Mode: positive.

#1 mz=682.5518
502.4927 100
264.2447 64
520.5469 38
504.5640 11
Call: Reads as inorganic or metal-containing ion. A better scan would help confirm this. Estimated probability 0.78. It comes off at 42.1 min.

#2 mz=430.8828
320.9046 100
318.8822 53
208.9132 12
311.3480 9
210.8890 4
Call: Reads as inorganic or metal-containing ion. Estimated probability 0.65. It comes off at 42.5 min.

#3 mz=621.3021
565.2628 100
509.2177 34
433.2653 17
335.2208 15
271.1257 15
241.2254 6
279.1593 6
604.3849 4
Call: Ranked ion formulas (unconfirmed): C31H45N2O11+, score 0.09. It comes off at 43.5 min.

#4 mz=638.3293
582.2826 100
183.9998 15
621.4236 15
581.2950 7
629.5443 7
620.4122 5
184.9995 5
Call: Ranked ion formulas (unconfirmed): C29H53NO12P+, score 0.34. It comes off at 44.2 min.

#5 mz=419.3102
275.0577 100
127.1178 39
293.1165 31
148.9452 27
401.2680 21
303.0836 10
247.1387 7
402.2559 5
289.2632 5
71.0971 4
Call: Ion formula probably C18H35N12+. A better scan would help confirm this. Much of the strong signal is not assigned to this ion. It comes off at 44.7 min.

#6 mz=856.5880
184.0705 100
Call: Ion formula probably C50H83NO8P+. It comes off at 45.4 min.

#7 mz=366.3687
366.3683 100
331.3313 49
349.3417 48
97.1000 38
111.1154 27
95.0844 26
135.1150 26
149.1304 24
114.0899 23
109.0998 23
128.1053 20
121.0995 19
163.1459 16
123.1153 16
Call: Losses from the precursor: NH3 to 349.3417, H2O + NH3 to 331.3313. It comes off at 47.3 min.

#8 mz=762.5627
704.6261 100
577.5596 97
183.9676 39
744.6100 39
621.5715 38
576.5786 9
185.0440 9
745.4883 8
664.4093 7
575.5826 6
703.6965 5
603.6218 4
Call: Ion formula probably C41H81NO9P+. Much of the strong signal is not assigned to this ion. It comes off at 48.4 min.

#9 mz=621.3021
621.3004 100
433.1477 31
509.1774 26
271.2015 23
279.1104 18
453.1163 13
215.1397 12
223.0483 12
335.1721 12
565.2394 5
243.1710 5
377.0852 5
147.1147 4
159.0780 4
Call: Losses from the precursor: C4H8 to 565.2394. Ranked ion formulas (unconfirmed): C31H45N2O11+, score 0.09. It comes off at 48.4 min.

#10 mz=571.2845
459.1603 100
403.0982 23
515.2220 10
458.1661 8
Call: Losses from the precursor: C4H8 to 515.2220. Ranked ion formulas (unconfirmed): C27H43N2O11+, score 0.08. It comes off at 48.8 min.

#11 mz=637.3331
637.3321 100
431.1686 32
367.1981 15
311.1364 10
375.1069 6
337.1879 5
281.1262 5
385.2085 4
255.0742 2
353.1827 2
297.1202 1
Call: Ranked ion formulas (unconfirmed): C32H49N2O11+, score 0.08. It comes off at 48.8 min.

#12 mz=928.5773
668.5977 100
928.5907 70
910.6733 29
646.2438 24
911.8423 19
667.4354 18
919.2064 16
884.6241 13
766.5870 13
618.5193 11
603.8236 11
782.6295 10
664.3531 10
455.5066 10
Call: Ion formula probably C52H82NO13+. A better scan would help confirm this. It comes off at 49.7 min.

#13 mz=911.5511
651.5698 100 "C44H75O3+"
650.9261 12
367.2678 12 "C18H39O7+"
341.2988 9
893.7595 4
Call: Ion formula probably C52H79O13+. Another ion of the same compound would help confirm this. Estimated probability 0.60. It comes off at 49.7 min.

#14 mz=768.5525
184.0648 100
709.6700 94
750.5190 27 "C43H75O8P+•"
751.5007 22
585.6085 18
561.4993 12 "C33H70O4P+"
361.3323 9 "C21H45O4+"
724.6953 7
291.2885 7
670.5466 7
710.3710 6
632.7902 6
740.6244 6
711.4781 5
Call: Ion formula probably C43H79NO8P+. Estimated probability 0.58. It comes off at 50.1 min.

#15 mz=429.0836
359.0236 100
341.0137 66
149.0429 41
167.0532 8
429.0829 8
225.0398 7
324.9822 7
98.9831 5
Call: Reads as magnesium adduct ion (MgC18H19N3O6S+). Estimated probability 0.51. It comes off at 50.6 min.

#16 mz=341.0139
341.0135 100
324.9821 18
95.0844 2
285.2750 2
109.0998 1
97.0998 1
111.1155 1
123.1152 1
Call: Ranked ion formulas (unconfirmed): C13H9O11+, score 0.17. It comes off at 50.6 min.

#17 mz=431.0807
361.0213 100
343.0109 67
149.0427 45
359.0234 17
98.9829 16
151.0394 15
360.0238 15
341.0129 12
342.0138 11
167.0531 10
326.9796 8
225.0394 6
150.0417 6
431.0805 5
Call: Reads as inorganic or metal-containing ion. A better scan would help confirm this. Estimated probability 0.77. It comes off at 50.7 min.

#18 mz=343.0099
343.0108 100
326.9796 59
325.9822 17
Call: Reads as inorganic or metal-containing ion. Estimated probability 0.80. It comes off at 50.7 min.

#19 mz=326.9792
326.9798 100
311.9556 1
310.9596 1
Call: Reads as inorganic or metal-containing ion. A better scan would help confirm this. Estimated probability 0.58. It comes off at 50.8 min.

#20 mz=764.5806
623.5590 100 "C39H75O5+"
706.6161 31
579.5739 19 "C38H75O3+"
184.0064 8
666.5311 6
Call: Ion formula probably C41H83NO9P+. Estimated probability 0.86. It comes off at 51.8 min.

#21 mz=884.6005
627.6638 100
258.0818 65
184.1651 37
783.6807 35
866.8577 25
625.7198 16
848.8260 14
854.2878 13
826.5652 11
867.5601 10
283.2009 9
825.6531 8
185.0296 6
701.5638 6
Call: Ion formula probably C48H87NO11P+. A better scan would help confirm this. It comes off at 51.8 min.

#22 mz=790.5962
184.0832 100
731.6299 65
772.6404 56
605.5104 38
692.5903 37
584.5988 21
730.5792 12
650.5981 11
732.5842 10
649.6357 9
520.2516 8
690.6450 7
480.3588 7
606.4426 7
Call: Ion formula probably C43H85NO9P+. A better scan would help confirm this. It comes off at 52.5 min.

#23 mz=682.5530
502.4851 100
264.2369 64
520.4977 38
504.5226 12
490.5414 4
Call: Reads as inorganic or metal-containing ion. A better scan would help confirm this. Estimated probability 0.78. It comes off at 52.5 min.

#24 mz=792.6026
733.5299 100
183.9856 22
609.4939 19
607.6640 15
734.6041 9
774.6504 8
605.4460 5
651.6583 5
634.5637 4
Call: Ion formula probably C43H85NO9P+. The selected precursor is its M+2 isotope peak. It comes off at 52.6 min.

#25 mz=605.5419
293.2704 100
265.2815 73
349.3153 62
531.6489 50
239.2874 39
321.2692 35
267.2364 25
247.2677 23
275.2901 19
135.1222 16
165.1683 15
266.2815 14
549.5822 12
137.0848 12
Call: Ion formula probably C39H71O4+. The selected precursor is its M+2 isotope peak. It comes off at 52.6 min.

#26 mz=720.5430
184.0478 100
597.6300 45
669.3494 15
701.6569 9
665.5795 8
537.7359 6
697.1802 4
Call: Ion formula probably C42H74NO8+. A better scan would help confirm this. Much of the strong signal is not assigned to this ion. It comes off at 53.3 min.

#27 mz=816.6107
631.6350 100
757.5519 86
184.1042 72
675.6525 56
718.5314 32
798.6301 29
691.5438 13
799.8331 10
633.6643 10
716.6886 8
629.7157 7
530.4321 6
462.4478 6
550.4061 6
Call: Ion formula probably C45H87NO9P+. A better scan would help confirm this. It comes off at 54.1 min.

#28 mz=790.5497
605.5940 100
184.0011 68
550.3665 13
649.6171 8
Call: Ion formula probably C42H79NO10P+. The selected precursor is its M+2 isotope peak. It comes off at 54.6 min.

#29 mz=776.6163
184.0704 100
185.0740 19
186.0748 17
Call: Ion formula probably C43H87NO8P+. A better scan would help confirm this. It comes off at 55.1 min.

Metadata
Organism or sample type: Homo sapiens
Acquired on: LTQ Orbitrap Velos
Run details: treatment: mock infection; strain: Calu-3; extract: MPLEx chloroform/methanol, organic phase (lipids); method: lipidomics LC-MS/MS, positive mode, C18 column, LTQ Orbitrap Velos; time: 0 h; material: cultured lung cells, lipid extract
Project: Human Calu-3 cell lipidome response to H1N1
Tags: omics, lipidomics, H7N9
